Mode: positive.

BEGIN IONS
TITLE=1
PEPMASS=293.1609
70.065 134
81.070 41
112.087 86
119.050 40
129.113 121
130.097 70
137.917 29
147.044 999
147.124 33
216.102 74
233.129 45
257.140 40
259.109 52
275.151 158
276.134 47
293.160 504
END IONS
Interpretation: [M+H]+ of C14H20N4O3; a weak lead is N=C(N)NCC(O)CCNC(=O)C=Cc1ccc(O)cc1 or something close to it. Likely class: Cinnamic acids and derivatives. Elutes at 1.3 min.
Annotated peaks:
- 293.160 C14H21N4O3+ precursor
- 276.134 C14H18N3O3+
- 275.151 C14H19N4O2+
- 233.129 C13H17N2O2+
- 216.102 C13H14NO2+
- 147.044 C9H7O2+
- 130.097 C5H12N3O+
- 129.113 C5H13N4+
- 119.050 C8H7O+
- 112.087 C5H10N3+
- 81.070 C6H9+
- 70.065 C4H8N+
Structure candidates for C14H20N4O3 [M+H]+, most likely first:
- N=C(N)NCC(O)CCNC(=O)C=Cc1ccc(O)cc1 (0.34)
- NC(N)=NCCC(O)CNC(=O)C=Cc1ccc(O)cc1 (0.16)
- none of these (0.50)

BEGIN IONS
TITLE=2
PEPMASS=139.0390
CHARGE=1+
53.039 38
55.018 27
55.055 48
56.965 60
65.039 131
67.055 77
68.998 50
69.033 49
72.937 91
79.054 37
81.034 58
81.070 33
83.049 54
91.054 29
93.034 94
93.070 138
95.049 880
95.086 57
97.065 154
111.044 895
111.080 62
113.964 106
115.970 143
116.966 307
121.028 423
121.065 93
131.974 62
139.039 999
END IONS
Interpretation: Likely formula C7H6O3 ([M+H]+, ion C7H7O3+). Elutes at 1.3 min.
Annotated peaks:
- 139.039 C7H7O3+ precursor
- 121.028 C7H5O2+
- 111.044 C6H7O2+
- 95.049 C6H7O+
- 93.034 C6H5O+
- 83.049 C5H7O+
- 81.034 C5H5O+
- 69.033 C4H5O+
- 68.998 C3HO2+
- 67.055 C5H7+
- 65.039 C5H5+
- 55.055 C4H7+
- 53.039 C4H5+
Structure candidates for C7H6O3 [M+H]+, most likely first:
- 3,4-Dihydroxybenzaldehyde, O=Cc1ccc(O)c(O)c1 (0.37)
- 2,5-Dihydroxybenzaldehyde, O=Cc1cc(O)ccc1O (0.11)
- 2,3-Dihydroxybenzaldehyde, O=Cc1cccc(O)c1O (0.10)
- 3,5-Dihydroxybenzaldehyde, O=Cc1cc(O)cc(O)c1 (0.04)
- none of these (0.38)

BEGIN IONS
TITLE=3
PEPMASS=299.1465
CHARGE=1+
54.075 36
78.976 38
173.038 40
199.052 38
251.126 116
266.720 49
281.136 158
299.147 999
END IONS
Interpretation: Best ion formula, uncertain: C13H24NaO6+. Elutes at 1.5 min.
Annotated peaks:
- 299.147 C13H24NaO6+ precursor
- 281.136 C13H22NaO5+
- 251.126 C12H20NaO4+

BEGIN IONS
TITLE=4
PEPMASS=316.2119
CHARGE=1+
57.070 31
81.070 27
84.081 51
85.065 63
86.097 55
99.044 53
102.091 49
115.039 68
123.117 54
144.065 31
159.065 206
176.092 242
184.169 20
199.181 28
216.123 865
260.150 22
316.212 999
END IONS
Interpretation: Tentatively COC(=O)CCC(=O)OCCN1C(C)(C)CC(O)CC1(C)C (C16H29NO5, [M+H]+). Elutes at 1.5 min.
Annotated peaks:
- 316.212 C16H30NO5+ precursor
- 216.123 C10H18NO4+
- 176.092 C7H14NO4+
- 159.065 C7H11O4+
- 123.117 C9H15+
- 115.039 C5H7O3+
- 102.091 C5H12NO+
- 99.044 C5H7O2+
- 86.097 C5H12N+
- 85.065 C5H9O+
- 84.081 C5H10N+
Structure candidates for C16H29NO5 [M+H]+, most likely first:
- COC(=O)CCC(=O)OCCN1C(C)(C)CC(O)CC1(C)C (0.66)
- C=C(CC(=O)OC)OOCCN1C(C)(C)CC(O)CC1(C)C (0.06)
- COC(=O)CCC(=O)OCCN1C(C)(C)CCC(O)C1(C)C (0.03)
- none of these (0.25)

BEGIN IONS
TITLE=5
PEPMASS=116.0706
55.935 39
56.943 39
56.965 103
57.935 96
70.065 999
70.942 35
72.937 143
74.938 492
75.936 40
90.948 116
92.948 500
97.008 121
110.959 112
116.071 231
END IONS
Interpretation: Likely Proline, O=C(O)C1CCCN1 (C5H9NO2, [M+H]+). Some main peaks are unassigned, so the spectrum may be mixed. Elutes at 1.5 min.

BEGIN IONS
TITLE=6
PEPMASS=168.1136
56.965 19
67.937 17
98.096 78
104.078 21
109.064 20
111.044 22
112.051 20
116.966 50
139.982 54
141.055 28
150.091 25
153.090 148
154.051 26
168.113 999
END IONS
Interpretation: Neutral losses: C4H8 to 112.051. Low-mass fragments fit 111.044 C6H7O2+, 109.064 C7H9O+, 98.096 C6H12N+. Elutes at 1.3 min.

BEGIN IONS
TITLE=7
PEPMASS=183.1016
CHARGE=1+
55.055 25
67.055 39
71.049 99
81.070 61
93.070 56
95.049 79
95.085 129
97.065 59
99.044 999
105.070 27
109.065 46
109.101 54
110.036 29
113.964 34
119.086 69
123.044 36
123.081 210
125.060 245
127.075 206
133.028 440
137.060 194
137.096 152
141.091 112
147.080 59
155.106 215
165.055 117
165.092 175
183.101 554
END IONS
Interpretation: Likely formula C10H14O3 ([M+H]+, ion C10H15O3+). Elutes at 1.3 min.
Annotated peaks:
- 183.101 C10H15O3+ precursor
- 165.092 C10H13O2+
- 155.106 C9H15O2+
- 147.080 C10H11O+
- 141.091 C8H13O2+
- 137.096 C9H13O+
- 137.060 C8H9O2+
- 127.075 C7H11O2+
- 125.060 C7H9O2+
- 123.081 C8H11O+
- 119.086 C9H11+
- 109.101 C8H13+
- 109.065 C7H9O+
- 99.044 C5H7O2+
- 97.065 C6H9O+
- 95.085 C7H11+
- 95.049 C6H7O+
- 93.070 C7H9+
- 81.070 C6H9+
- 71.049 C4H7O+

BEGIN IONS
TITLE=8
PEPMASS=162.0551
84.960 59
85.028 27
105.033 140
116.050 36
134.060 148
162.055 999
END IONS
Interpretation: Likely formula C9H7NO2 ([M+H]+, ion C9H8NO2+). Elutes at 1.5 min.
Annotated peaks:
- 162.055 C9H8NO2+ precursor
- 134.060 C8H8NO+
- 116.050 C8H6N+
- 105.033 C7H5O+
- 85.028 C4H5O2+
Structure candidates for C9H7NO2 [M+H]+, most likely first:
- 2H-1,2-benzoxazine-8-carbaldehyde, O=Cc1cccc2c1ONC=C2 (0.13)
- 2-phenyloxazol-5(4H)-one, O=C1CN=C(c2ccccc2)O1 (0.05)
- 3,2-benzoxazepin-5-one, O=C1CON=Cc2ccccc21 (0.04)
- none of these (0.78)

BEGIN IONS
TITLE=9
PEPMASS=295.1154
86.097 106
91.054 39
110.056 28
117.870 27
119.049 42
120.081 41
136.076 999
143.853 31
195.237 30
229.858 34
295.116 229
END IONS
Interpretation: Low-mass fragments fit 136.076 C8H10NO+, 86.097 C5H12N+. Elutes at 1.5 min.

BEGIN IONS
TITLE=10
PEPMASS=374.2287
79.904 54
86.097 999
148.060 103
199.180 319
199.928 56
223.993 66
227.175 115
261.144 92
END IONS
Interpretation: [M+H]+ of C17H31N3O6; a weak lead is Ile-Leu-Glu, CCC(C)C(N)C(=O)NC(CC(C)C)C(=O)NC(CCC(=O)O)C(=O)O or something close to it. Elutes at 1.3 min.
Annotated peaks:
- 261.144 C11H21N2O5+
- 227.175 C12H23N2O2+
- 199.180 C11H23N2O+
- 148.060 C5H10NO4+
- 86.097 C5H12N+
Structure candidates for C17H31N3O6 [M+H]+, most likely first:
- Ile-Ile-Glu, CCC(C)C(N)C(=O)NC(C(=O)NC(CCC(=O)O)C(=O)O)C(C)CC (0.06)
- Leu-Leu-Glu, CC(C)CC(N)C(=O)NC(CC(C)C)C(=O)NC(CCC(=O)O)C(=O)O (0.06)
- Ile-Leu-Glu, CCC(C)C(N)C(=O)NC(CC(C)C)C(=O)NC(CCC(=O)O)C(=O)O (0.05)
- none of these (0.83)

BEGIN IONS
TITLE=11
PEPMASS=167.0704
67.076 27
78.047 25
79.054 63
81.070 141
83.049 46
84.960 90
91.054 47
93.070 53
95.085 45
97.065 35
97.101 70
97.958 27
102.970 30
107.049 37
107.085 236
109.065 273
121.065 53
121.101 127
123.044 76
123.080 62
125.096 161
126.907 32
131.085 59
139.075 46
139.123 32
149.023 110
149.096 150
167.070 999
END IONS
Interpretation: Likely formula C9H10O3 ([M+H]+, ion C9H11O3+). Elutes at 1.2 min.
Annotated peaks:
- 167.070 C9H11O3+ precursor
- 139.075 C8H11O2+
- 123.080 C8H11O+
- 123.044 C7H7O2+
- 121.065 C8H9O+
- 109.065 C7H9O+
- 107.049 C7H7O+
- 97.065 C6H9O+
- 95.085 C7H11+
- 93.070 C7H9+
- 91.054 C7H7+
- 83.049 C5H7O+
- 81.070 C6H9+
- 79.054 C6H7+

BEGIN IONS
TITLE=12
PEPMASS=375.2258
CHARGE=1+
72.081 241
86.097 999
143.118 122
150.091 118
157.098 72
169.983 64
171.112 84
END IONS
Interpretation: Low-mass fragments fit 171.112 C8H15N2O2+, 150.091 C9H12NO+, 143.118 C7H15N2O+, 86.097 C5H12N+, 72.081 C4H10N+. Elutes at 1.2 min.

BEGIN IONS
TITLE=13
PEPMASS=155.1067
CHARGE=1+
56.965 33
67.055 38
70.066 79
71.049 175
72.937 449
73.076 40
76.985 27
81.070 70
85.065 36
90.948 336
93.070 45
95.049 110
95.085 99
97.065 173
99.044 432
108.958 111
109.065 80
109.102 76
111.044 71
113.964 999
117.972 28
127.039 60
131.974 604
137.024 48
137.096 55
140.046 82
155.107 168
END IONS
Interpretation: Likely formula C9H14O2 ([M+H]+, ion C9H15O2+). Some main peaks are unassigned, so the spectrum may be mixed. Elutes at 1.4 min.

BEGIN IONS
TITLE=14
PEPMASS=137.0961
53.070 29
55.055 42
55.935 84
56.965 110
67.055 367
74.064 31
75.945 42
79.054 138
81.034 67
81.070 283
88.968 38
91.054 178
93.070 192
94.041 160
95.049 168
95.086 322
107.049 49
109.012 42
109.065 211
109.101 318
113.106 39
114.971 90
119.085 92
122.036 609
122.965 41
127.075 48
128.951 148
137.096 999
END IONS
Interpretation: The ion is C9H13O+. Elutes at 1.4 min.
Annotated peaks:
- 137.096 C9H13O+ precursor
- 119.085 C9H11+
- 109.101 C8H13+
- 109.065 C7H9O+
- 107.049 C7H7O+
- 95.086 C7H11+
- 95.049 C6H7O+
- 94.041 C6H6O+•
- 93.070 C7H9+
- 91.054 C7H7+
- 81.070 C6H9+
- 81.034 C5H5O+
- 79.054 C6H7+
- 67.055 C5H7+
- 55.055 C4H7+

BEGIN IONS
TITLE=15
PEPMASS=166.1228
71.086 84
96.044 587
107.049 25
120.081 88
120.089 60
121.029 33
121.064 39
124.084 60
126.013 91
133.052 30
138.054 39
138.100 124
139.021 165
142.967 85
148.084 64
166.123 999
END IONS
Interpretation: Best ion formula, uncertain: C10H16NO+. Elutes at 1.5 min.
Annotated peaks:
- 166.123 C10H16NO+ precursor
- 121.064 C8H9O+
- 120.081 C8H10N+
- 107.049 C7H7O+
- 96.044 C5H6NO+
- 71.086 C5H11+

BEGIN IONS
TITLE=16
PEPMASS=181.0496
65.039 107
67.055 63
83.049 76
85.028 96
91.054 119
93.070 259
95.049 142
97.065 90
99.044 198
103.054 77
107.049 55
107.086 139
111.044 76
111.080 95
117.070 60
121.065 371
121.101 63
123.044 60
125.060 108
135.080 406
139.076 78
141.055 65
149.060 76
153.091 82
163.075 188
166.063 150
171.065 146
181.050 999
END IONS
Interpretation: The ion is C9H9O4+. Elutes at 1.4 min.
Annotated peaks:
- 181.050 C9H9O4+ precursor
- 125.060 C7H9O2+
- 123.044 C7H7O2+
- 111.044 C6H7O2+
- 107.049 C7H7O+
- 103.054 C8H7+
- 99.044 C5H7O2+
- 97.065 C6H9O+
- 95.049 C6H7O+
- 93.070 C7H9+
- 91.054 C7H7+
- 85.028 C4H5O2+
- 83.049 C5H7O+
- 67.055 C5H7+
- 65.039 C5H5+

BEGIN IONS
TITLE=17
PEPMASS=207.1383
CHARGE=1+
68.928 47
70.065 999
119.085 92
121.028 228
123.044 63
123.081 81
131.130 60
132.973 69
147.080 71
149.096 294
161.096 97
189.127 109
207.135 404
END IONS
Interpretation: Neutral losses: H2O to 189.127. Low-mass fragments fit 149.096 C10H13O+, 123.081 C8H11O+, 123.044 C7H7O2+, 119.085 C9H11+, 70.065 C4H8N+. Elutes at 1.5 min.

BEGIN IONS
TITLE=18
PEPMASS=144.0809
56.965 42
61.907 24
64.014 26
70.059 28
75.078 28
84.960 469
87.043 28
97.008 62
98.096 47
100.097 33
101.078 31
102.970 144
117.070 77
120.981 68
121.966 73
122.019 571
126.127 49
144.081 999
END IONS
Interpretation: The ion is C10H10N+. A better scan would help confirm this. Elutes at 1.2 min.

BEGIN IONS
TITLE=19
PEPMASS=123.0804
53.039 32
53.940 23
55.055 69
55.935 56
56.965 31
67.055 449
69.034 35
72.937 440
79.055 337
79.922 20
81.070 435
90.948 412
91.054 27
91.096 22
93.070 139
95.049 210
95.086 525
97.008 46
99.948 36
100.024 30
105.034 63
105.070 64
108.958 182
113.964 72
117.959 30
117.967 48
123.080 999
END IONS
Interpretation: Likely formula C8H10O ([M+H]+, ion C8H11O+). Elutes at 1.4 min.
Annotated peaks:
- 123.080 C8H11O+ precursor
- 105.070 C8H9+
- 95.086 C7H11+
- 95.049 C6H7O+
- 93.070 C7H9+
- 91.054 C7H7+
- 81.070 C6H9+
- 79.055 C6H7+
- 69.034 C4H5O+
- 67.055 C5H7+
- 55.055 C4H7+
- 53.039 C4H5+
Structure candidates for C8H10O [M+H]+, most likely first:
- 2-Methylbenzyl alcohol, Cc1ccccc1CO (0.05)
- 3-methylbenzyl alcohol, Cc1cccc(CO)c1 (0.04)
- 4-Ethylphenol, CCc1ccc(O)cc1 (0.04)
- 1-Phenylethanol, CC(O)c1ccccc1 (0.04)
- 4-Methylbenzyl alcohol, Cc1ccc(CO)cc1 (0.03)
- none of these (0.80)

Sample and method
Source given for the study: environmental samples
Instrument: Q Exactive
Study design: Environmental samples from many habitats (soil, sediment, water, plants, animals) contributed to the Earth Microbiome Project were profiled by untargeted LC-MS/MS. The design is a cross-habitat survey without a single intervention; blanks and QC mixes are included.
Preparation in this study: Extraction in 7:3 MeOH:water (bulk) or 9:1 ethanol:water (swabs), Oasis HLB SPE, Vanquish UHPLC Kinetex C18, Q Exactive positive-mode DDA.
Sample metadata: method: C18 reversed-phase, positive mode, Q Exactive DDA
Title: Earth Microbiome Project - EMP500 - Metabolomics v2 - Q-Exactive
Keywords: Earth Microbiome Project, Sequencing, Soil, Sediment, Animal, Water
